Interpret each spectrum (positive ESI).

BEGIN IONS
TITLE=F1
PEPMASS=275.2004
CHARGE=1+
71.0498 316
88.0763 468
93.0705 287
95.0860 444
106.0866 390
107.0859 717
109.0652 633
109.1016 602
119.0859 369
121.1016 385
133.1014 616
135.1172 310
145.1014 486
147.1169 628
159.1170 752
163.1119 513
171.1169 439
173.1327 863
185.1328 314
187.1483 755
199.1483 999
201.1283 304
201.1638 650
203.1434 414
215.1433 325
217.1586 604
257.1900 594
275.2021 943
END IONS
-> Precursor loses H2O to 257.1900. Low-mass fragments fit 173.1327 C13H17+, 159.1170 C12H15+, 147.1169 C11H15+, 109.0652 C7H9O+, 107.0859 C8H11+. Elutes at 9.8 min.

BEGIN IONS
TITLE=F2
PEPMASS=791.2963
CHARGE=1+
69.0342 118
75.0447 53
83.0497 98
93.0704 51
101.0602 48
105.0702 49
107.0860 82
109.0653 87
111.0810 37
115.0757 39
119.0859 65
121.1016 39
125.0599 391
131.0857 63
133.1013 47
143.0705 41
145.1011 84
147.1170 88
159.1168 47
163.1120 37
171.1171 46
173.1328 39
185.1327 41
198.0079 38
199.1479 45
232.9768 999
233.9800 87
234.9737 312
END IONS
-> Best ion formula, uncertain: C41H53Cl2O11+. Another ion of the same compound would help confirm this. Elutes at 9.8 min.

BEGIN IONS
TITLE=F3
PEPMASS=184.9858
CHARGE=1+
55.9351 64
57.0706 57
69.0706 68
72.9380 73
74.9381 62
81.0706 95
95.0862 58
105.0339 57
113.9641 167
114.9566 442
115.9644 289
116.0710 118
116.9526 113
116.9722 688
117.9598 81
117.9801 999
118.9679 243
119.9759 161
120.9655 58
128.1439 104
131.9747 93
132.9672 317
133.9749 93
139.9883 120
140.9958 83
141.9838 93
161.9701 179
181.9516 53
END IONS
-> Reads as inorganic or metal-containing ion. Elutes at 9.8 min.

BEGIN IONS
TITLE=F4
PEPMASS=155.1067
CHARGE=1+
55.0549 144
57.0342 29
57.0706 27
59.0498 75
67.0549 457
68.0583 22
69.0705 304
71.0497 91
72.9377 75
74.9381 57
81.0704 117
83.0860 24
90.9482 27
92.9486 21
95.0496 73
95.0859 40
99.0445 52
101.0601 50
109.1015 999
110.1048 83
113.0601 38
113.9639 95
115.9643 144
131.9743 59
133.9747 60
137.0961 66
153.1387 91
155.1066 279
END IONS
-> Precursor loses CH2O2 to 109.1015. Likely formula C9H14O2 ([M+H]+, ion C9H15O2+). Elutes at 9.9 min.

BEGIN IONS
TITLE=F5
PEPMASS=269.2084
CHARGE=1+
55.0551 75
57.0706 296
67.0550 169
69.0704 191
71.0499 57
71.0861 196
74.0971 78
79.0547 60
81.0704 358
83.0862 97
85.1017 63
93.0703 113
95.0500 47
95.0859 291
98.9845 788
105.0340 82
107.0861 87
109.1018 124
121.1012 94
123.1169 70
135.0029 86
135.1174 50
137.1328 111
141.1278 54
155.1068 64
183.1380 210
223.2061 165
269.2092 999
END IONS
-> Low-mass fragments fit 85.1017 C6H13+, 71.0861 C5H11+, 69.0704 C5H9+. Elutes at 9.9 min.

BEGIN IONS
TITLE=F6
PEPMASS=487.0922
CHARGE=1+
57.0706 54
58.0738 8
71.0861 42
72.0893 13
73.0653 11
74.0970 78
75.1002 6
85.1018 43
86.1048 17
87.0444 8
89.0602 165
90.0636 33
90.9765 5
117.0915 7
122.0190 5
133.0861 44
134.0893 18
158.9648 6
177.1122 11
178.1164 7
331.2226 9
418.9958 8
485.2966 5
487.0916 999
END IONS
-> Low-mass fragments fit 133.0861 C6H13O3+, 89.0602 C4H9O2+, 85.1018 C6H13+, 74.0970 C4H12N+, 71.0861 C5H11+. Possible markers: 133.0861 (polyethylene glycol unit), 89.0602 (polyethylene glycol unit). Elutes at 9.9 min.

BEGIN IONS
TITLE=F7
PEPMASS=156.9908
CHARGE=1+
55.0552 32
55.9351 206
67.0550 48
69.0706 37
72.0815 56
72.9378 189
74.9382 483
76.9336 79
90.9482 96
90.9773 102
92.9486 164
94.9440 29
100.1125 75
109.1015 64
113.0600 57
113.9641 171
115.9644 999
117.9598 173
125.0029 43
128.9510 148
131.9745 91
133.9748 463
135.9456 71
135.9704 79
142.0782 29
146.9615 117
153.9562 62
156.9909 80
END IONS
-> Reads as inorganic or metal-containing ion. Elutes at 9.7 min.

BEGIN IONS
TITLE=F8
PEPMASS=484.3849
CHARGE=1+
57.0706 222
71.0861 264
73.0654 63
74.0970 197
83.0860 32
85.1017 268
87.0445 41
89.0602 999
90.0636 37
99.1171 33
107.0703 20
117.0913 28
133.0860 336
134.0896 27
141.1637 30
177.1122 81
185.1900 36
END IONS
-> [M+NH4]+ of C24H50O8; a weak lead is CCCCCCCCCCOCCOCCOCCOCCOCCOCCOCCO or something close to it. Elutes at 9.9 min.
Ranked candidates for C24H50O8 [M+NH4]+: CCCCCCCCCCOCCOCCOCCOCCOCCOCCOCCO: 0.66 | other: 0.34

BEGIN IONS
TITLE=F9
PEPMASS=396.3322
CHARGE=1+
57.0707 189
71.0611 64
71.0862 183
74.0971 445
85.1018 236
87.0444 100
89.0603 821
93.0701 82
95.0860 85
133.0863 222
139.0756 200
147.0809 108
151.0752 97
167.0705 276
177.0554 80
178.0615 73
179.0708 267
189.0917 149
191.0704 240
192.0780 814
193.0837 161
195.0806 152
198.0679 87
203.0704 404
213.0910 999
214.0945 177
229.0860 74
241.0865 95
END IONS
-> Ion formula C20H46NO6+; adduct and structure open. This scan alone may not settle the call. Elutes at 10.0 min.

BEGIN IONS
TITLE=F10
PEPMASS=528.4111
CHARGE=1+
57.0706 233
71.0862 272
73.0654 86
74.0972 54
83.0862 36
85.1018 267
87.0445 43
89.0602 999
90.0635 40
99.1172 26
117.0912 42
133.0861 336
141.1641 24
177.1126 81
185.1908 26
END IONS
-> [M+NH4]+ of C26H54O9; probably CCCCCCCCCCOCCOCCOCCOCCOCCOCCOCCOCCO or a near isomer. Elutes at 9.9 min.
Ranked candidates for C26H54O9 [M+NH4]+: CCCCCCCCCCOCCOCCOCCOCCOCCOCCOCCOCCO: 0.71 | other: 0.29

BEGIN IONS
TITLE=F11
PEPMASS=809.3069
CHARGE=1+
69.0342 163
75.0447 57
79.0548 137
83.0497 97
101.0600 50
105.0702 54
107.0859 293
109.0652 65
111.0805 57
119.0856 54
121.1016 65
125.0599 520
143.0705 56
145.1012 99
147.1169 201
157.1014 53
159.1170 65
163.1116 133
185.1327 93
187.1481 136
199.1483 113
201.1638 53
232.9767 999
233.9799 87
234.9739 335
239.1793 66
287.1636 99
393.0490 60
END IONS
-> [M+H]+ of C41H54Cl2O12; a weak lead is CCc1c(Cl)c(O)c(Cl)c(O)c1C(=O)OC1C(C)OC(OCC2=CC=CCC(O)C(C)=CC(CC)C=C(C)C=C(C)C3CC(OC2=O)C(C)O3)C(OC)C1O or something close to it. Elutes at 9.8 min.
Ranked candidates: CCc1c(Cl)c(O)c(Cl)c(O)c1C(=O)OC1C(C)OC(OCC2=CC=CCC(O)C(C)=CC(CC)C(O)C(C)=CC(C)=CCC(C(C)O)OC2=O)C(OC)C1O as [M+H-H2O]+: 0.30 | CCc1c(Cl)c(O)c(Cl)c(O)c1C(=O)OC1C(C)OC(OCC2=CC=CCC(O)C(C)=CC(CC)C=C(C)C=C(C)C3CC(OC2=O)C(C)O3)C(OC)C1O as [M+H]+: 0.10 | other: 0.60

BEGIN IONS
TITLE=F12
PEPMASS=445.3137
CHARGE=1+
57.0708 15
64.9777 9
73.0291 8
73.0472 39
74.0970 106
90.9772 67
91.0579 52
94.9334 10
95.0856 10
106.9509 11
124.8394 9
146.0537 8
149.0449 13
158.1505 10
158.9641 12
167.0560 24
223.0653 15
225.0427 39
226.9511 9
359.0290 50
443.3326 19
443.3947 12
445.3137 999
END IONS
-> Ion formula C22H46NaO7+; adduct and structure open. Another ion of the same compound would help confirm this. Elutes at 9.9 min.

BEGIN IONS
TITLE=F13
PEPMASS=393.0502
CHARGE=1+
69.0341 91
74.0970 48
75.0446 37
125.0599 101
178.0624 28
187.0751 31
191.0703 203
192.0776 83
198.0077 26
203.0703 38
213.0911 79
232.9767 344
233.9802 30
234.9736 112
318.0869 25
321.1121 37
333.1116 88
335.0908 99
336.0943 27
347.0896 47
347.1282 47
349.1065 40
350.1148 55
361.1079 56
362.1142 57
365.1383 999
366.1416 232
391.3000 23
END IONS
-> Best ion formula, uncertain: C16H19Cl2O7+. This scan alone may not settle the call. Some main peaks are unassigned, so the spectrum may be mixed. Elutes at 9.8 min.

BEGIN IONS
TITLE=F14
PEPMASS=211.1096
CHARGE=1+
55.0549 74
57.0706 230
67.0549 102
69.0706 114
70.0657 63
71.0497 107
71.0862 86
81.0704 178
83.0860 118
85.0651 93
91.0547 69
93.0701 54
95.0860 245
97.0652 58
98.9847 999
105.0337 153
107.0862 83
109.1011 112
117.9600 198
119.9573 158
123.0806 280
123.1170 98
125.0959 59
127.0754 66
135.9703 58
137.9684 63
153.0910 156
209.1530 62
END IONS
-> Best ion formula, uncertain: C8H20O4P+. Elutes at 9.9 min.

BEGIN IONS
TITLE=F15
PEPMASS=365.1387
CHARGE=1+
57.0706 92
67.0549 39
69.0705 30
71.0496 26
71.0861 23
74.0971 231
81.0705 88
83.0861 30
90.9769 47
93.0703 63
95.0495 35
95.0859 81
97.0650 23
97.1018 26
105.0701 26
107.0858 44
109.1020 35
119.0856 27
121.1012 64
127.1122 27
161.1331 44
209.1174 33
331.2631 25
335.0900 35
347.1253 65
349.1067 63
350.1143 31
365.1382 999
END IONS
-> Ion formula C22H21O5+; adduct and structure open. This scan alone may not settle the call. Elutes at 9.9 min.

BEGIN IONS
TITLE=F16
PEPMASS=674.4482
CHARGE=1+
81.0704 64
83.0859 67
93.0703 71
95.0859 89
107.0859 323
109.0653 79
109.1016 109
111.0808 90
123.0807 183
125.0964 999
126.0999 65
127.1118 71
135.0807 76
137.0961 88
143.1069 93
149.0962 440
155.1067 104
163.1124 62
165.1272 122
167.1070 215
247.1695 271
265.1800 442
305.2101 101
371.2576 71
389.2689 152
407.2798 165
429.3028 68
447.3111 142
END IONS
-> [M+NH4]+ of C35H60O11; a weak lead is Monensin B, COC(C(C)C(=O)O)C(C)C1OC2(CCC(C)(C3CCC(C)(C4OC(C5OC(O)(CO)C(C)CC5C)CC4C)O3)O2)CC(O)C1C or something close to it. Elutes at 9.7 min.
Ranked candidates for C35H60O11 [M+NH4]+: Monensin B, COC(C(C)C(=O)O)C(C)C1OC2(CCC(C)(C3CCC(C)(C4OC(C5OC(O)(CO)C(C)CC5C)CC4C)O3)O2)CC(O)C1C: 0.24 | CCC1(C2OC(C3OC(O)(CO)C(C)CC3C)CC2C)CCC(C2(C)CCC3(CC(O)C(C)C(C(C)C(O)C(C)C(=O)O)O3)O2)O1: 0.05 | other: 0.71

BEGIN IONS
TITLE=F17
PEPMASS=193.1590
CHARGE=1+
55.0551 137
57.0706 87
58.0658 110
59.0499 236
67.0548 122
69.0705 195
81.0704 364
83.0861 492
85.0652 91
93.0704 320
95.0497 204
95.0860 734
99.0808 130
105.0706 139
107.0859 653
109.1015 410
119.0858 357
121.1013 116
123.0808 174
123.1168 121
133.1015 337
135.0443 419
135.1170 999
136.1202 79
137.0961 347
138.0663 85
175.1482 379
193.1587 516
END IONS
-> Precursor loses H2O to 175.1482, C4H8 to 137.0961. Likely formula C13H20O ([M+H]+, ion C13H21O+). Elutes at 9.8 min.
Ranked candidates for C13H20O [M+H]+: beta-ionone, CC(=O)C=CC1=C(C)CCCC1(C)C: 0.29 | 2-methyl-3-(2,6,6-trimethylcyclohex-2-en-1-yl)prop-2-enal, CC(C=O)=CC1C(C)=CCCC1(C)C: 0.04 | 3a,6-dimethyl-6a-propan-2-yl-3,4-dihydro-1H-pentalen-2-one, CC1=CCC2(C)CC(=O)CC12C(C)C: 0.04 | CC(C)=C1CCC2(C)CC(=O)CC12C: 0.03 | other: 0.60

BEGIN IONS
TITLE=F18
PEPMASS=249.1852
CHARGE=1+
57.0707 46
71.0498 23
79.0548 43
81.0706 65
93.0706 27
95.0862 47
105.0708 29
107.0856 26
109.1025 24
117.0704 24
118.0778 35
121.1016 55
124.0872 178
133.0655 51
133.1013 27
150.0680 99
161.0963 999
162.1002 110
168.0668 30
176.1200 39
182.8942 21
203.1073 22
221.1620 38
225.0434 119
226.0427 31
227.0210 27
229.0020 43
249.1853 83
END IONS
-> Likely formula C16H24O2 ([M+H]+, ion C16H25O2+). Elutes at 9.9 min.

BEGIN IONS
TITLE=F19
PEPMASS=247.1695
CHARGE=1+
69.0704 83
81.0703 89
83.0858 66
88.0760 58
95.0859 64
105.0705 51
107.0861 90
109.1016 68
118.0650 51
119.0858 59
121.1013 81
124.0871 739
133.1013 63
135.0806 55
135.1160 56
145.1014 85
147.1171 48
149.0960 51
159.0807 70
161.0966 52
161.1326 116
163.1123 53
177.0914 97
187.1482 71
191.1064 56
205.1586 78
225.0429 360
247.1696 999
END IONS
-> Precursor loses C2H2O to 205.1586. Best ion formula, uncertain: C16H23O2+. Elutes at 9.9 min.

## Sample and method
Instrument: Q Exactive HF
Study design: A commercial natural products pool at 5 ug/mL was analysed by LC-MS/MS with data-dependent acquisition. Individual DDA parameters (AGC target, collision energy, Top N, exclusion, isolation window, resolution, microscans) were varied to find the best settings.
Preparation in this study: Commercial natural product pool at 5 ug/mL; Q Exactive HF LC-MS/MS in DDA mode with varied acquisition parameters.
Method: DDA, isolation window setting 4
Material: commercial natural products pool
Dose: 5 ug/mL
Data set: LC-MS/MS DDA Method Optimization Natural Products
Tags: Natural compounds, Parameters, DDA
Accession: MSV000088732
